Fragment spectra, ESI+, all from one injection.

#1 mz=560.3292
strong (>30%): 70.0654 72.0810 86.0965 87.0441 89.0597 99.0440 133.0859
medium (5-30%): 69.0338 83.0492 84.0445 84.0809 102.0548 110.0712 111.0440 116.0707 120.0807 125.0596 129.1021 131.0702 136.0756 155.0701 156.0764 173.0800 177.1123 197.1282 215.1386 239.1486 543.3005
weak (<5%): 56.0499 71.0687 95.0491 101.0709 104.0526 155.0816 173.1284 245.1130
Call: Ion formula C24H50NO13+; adduct and structure open. A better scan would help confirm this. Observed at 243 s.

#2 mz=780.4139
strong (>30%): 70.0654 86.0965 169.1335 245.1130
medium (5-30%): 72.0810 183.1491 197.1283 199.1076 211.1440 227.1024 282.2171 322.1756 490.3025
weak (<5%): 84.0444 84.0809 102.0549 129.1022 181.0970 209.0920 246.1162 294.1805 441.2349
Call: Low-mass fragments fit 169.1335 C9H17N2O+, 86.0965 C5H12N+, 72.0810 C4H10N+, 70.0654 C4H8N+. Possible markers: 86.0965 (leucine or isoleucine immonium), 70.0654 (proline immonium). Observed at 243 s.

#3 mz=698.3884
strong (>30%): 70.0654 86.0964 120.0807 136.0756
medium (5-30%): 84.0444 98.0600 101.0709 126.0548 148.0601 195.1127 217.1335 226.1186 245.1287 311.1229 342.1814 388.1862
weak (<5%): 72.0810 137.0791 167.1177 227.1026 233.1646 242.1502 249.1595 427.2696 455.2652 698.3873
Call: C35H52N7O8+; most likely C35H51N7O8 as [M+H]+. No structure assigned. Class: Polypeptides. Observed at 258 s.
Candidates for C35H51N7O8 [M+H]+, with the chance of each: 11% CC(C)CC(NC(=O)C(Cc1ccccc1)NC(=O)C1CCCN1C(=O)C1CCCN1)C(=O)NC(CCC(N)=O)C(=O)N1CCCC1C(=O)O (in silico) | 4% CCC(C)C(NC(=O)C(Cc1ccccc1)NC(=O)C1CCCN1C(=O)C1CCCN1)C(=O)NC(CCC(N)=O)C(=O)N1CCCC1C(=O)O (in silico) | 85% something else

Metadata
Organism or sample type: Escherichia coli
Instrument: Q Exactive
Preparation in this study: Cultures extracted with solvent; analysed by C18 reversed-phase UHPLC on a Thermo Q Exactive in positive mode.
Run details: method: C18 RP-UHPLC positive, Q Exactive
Project: cheese cultures - Jan 2018
